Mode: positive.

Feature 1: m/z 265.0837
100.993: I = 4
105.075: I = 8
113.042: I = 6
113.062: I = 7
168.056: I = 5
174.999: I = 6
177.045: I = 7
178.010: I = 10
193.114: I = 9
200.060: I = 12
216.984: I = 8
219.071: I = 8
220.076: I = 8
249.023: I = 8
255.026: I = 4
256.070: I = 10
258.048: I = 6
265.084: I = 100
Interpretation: Ion formula C15H14NaO3+; adduct and structure open. This ion alone may not settle the call. Elutes at 1.0 min.

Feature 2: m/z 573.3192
81.031: I = 27 [C3H6NaO+]
125.058: I = 21 [C5H10NaO2+]
163.151: I = 4
243.173: I = 42 [C15H24NaO+]
244.177: I = 6
251.068: I = 4
327.157: I = 9 [C18H24NaO4+]
328.160: I = 3
345.241: I = 100 [C20H34NaO3+]
346.244: I = 17
347.251: I = 3
349.144: I = 31 [C22H21O4+]
350.149: I = 4
379.077: I = 2
Interpretation: Ion formula probably C34H46NaO6+. Confidence 0.57. Elutes at 1.0 min.

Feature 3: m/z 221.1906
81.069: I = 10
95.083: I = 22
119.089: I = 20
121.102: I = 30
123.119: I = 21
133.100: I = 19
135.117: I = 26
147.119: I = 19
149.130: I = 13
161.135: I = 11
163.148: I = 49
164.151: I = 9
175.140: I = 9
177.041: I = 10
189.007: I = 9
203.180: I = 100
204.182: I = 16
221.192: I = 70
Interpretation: Precursor loses H2O to 203.180. Ranked ion formulas (unconfirmed): C15H25O+ (40% of fragment height). Under C15H25O+: fragment formulas: 203.180 C15H23+, 163.148 C12H19+, 135.117 C10H15+, 133.100 C10H13+, 121.102 C9H13+, 81.069 C6H9+. Elutes at 1.0 min.

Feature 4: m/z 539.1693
84.961: I = 4
177.009: I = 3
203.179: I = 3
265.076: I = 4
269.113: I = 3
280.140: I = 6
281.020: I = 3
281.078: I = 100 [C15H14NaO4+]
282.082: I = 14
295.157: I = 4
297.111: I = 3
299.090: I = 12
300.096: I = 4
313.045: I = 6
313.150: I = 3
331.055: I = 4
349.055: I = 6
350.062: I = 5
Interpretation: Ion formula probably C30H28NaO8+. Confidence 0.82. Elutes at 1.0 min.

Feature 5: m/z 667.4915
125.057: I = 6 [C5H10NaO2+]
133.099: I = 6
163.150: I = 9
164.161: I = 5
183.096: I = 6
207.096: I = 5
243.033: I = 4
243.171: I = 47 [C15H24NaO+]
244.174: I = 9
292.083: I = 5
345.168: I = 4
345.241: I = 100
346.243: I = 26
349.143: I = 8
417.123: I = 6
419.117: I = 5
423.697: I = 5
566.197: I = 4
Interpretation: Ion formula probably C40H68NaO6+. A better scan would help confirm this. Confidence 0.71. Elutes at 1.0 min.

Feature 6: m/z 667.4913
81.031: I = 14 [C3H6NaO+]
125.057: I = 9 [C5H10NaO2+]
133.101: I = 4
135.111: I = 3
147.115: I = 8
163.145: I = 8
203.179: I = 4
229.081: I = 6
242.183: I = 3
243.172: I = 15 [C15H24NaO+]
244.105: I = 4
284.019: I = 3
345.241: I = 100
346.243: I = 25
349.140: I = 12
350.141: I = 5
402.144: I = 4
413.132: I = 3
Interpretation: Ion formula probably C40H68NaO6+. Confidence 0.57. Elutes at 1.0 min.

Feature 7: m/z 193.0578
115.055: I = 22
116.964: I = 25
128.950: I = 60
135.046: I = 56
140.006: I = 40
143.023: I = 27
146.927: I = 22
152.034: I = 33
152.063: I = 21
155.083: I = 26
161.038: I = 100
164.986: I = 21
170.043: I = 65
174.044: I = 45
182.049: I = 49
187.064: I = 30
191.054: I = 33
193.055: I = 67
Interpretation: Small ions: 115.055 C9H7+. Elutes at 1.0 min.

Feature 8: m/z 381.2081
175.037: I = 10
190.047: I = 10
213.053: I = 10
229.047: I = 13
229.087: I = 22 [C14H13O3+ (C10H16O lost)]
230.051: I = 16
251.069: I = 11
253.016: I = 10
257.082: I = 36 [C15H13O4+ (C9H16 lost)]
259.097: I = 14 [C15H15O4+ (C9H14 lost)]
266.069: I = 36
271.093: I = 13
313.144: I = 100 [C19H21O4+ (C5H8 lost)]
314.169: I = 11
362.282: I = 11
371.104: I = 34
379.065: I = 14
381.213: I = 14
Interpretation: Ion formula probably C24H29O4+. A better scan would help confirm this. Confidence 0.67. Elutes at 1.0 min.

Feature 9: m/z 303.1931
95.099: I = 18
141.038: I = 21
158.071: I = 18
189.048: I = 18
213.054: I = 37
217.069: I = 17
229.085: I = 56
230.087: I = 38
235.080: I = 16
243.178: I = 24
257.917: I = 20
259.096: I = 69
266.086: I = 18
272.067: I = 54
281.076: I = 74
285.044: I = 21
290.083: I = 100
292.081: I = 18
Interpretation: Small ions: 158.071 C9H8N3+. Elutes at 1.1 min.

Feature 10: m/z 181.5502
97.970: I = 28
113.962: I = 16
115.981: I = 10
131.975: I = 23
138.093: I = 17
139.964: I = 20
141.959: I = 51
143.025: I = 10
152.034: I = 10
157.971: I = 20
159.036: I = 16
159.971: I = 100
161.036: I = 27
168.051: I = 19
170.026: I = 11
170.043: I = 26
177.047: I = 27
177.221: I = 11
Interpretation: Likely inorganic or metal-containing ion. A better scan would help confirm this. Confidence 0.78. Elutes at 1.1 min.

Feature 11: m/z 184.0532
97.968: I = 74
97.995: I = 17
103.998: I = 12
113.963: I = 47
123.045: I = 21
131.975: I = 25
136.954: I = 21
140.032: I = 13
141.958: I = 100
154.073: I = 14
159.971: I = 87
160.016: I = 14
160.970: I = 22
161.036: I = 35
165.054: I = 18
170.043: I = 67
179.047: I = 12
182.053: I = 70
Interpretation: Unassigned. Elutes at 1.1 min.

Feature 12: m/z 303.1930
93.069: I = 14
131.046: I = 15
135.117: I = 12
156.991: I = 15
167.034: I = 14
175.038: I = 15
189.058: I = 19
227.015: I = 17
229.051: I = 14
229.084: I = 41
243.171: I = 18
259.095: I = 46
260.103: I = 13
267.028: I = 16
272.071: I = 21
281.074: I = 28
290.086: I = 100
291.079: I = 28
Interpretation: Precursor loses C2H4O2 to 243.171. Small ions: 135.117 C10H15+, 93.069 C7H9+. Elutes at 1.1 min.

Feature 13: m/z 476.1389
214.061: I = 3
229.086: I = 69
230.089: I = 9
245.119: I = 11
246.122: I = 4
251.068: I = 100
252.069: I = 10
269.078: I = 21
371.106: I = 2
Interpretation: No annotation. Elutes at 1.2 min.

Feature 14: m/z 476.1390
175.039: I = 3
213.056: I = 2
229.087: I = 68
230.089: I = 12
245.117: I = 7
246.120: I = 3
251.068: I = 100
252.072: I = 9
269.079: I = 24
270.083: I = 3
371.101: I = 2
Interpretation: Unknown. Elutes at 1.2 min.

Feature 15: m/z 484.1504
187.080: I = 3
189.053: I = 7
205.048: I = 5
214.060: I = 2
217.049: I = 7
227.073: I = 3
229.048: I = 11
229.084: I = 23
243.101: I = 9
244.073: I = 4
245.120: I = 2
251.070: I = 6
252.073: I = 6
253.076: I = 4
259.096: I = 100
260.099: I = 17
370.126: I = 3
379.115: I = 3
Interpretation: Ranked ion formulas (unconfirmed): C27H22N3O6+ (94% of fragment height). Elutes at 1.2 min.

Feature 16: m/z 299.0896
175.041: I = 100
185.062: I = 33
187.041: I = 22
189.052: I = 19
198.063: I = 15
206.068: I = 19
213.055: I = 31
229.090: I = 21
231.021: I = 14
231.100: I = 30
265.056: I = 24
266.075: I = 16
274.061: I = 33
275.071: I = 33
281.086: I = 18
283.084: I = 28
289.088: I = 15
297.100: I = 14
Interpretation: Ion formula probably C15H16NaO5+. A better scan would help confirm this. Much of the strong signal is not assigned to this ion. Elutes at 1.2 min.

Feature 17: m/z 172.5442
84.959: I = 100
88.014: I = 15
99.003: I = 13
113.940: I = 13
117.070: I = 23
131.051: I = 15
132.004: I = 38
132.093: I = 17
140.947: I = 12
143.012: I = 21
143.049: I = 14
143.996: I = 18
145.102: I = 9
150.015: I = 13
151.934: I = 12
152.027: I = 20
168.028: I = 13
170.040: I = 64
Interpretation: No annotation. Elutes at 1.2 min.

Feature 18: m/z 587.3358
81.030: I = 24
125.057: I = 15 [C5H10NaO2+]
183.104: I = 5
203.183: I = 6
243.172: I = 38 [C15H24NaO+]
248.064: I = 5
259.095: I = 5 [C13H16NaO4+]
265.085: I = 33 [C17H13O3+]
266.080: I = 8
297.102: I = 5
327.158: I = 29
328.160: I = 8
345.239: I = 100 [C20H34NaO3+]
346.241: I = 16
349.054: I = 6
349.142: I = 15
361.233: I = 7 [C20H34NaO4+]
371.111: I = 5
Interpretation: C35H48NaO6+; most likely C35H48O6 as [M+Na]+. No structure assigned. Confidence 0.83. Elutes at 1.2 min.

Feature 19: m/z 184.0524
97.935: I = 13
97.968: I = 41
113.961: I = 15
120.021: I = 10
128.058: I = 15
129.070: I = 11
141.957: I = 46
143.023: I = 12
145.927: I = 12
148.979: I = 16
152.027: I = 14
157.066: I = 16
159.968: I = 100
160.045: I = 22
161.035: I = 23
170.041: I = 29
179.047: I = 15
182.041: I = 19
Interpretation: Precursor loses CH4O to 152.027. Elutes at 1.2 min.

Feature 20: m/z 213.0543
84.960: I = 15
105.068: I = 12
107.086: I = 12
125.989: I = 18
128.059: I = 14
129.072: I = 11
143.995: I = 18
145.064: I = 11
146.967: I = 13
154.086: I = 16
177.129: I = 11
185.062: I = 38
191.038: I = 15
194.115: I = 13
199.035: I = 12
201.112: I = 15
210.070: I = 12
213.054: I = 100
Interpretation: Ion formula probably C13H9O3+. Much of the strong signal is not assigned to this ion. Elutes at 1.2 min.

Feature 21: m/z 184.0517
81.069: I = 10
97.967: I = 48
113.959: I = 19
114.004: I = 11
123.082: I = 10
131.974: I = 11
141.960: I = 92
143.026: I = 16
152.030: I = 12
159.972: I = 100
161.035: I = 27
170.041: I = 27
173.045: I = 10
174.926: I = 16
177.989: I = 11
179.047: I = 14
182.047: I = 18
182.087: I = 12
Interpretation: Small ions: 81.069 C6H9+. Elutes at 1.2 min.

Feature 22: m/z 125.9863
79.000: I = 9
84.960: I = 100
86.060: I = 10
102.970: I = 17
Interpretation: Likely inorganic or metal-containing ion. Confidence 0.65. Elutes at 1.2 min.

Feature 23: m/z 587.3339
81.032: I = 27 [C3H6NaO+]
125.058: I = 29 [C5H10NaO2+]
183.101: I = 7 [C10H15O3+]
243.172: I = 34 [C15H24NaO+]
259.097: I = 9 [C15H15O4+]
265.085: I = 24
266.071: I = 9
271.094: I = 6 [C14H16NaO4+]
285.109: I = 5 [C15H18NaO4+]
327.162: I = 43
328.165: I = 6
331.217: I = 8
345.239: I = 100 [C20H34NaO3+]
346.242: I = 27
349.141: I = 28 [C20H22NaO4+]
361.238: I = 8 [C22H33O4+]
362.100: I = 8
476.139: I = 11
Interpretation: C35H48NaO6+; most likely C35H48O6 as [M+Na]+. No structure assigned. Confidence 0.85. Elutes at 1.3 min.

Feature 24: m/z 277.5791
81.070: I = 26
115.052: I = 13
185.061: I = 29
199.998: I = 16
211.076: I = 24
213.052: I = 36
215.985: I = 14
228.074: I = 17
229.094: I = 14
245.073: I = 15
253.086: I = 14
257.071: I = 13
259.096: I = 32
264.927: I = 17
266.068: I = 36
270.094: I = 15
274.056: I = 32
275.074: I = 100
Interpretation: Unassigned. Elutes at 1.3 min.

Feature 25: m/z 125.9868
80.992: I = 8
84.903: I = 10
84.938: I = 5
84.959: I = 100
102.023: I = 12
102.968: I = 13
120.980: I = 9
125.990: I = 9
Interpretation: Likely calcium adduct ion: CaC3H4NO2+. Confidence 0.65. Elutes at 1.3 min.

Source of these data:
Organism or sample type: Citrus sinensis
Instrument: maXis 4G
Preparation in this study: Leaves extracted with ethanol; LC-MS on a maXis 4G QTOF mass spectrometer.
Run details: method: maXis 4G LC-MS; extract: ethanol; material: leaf
Project: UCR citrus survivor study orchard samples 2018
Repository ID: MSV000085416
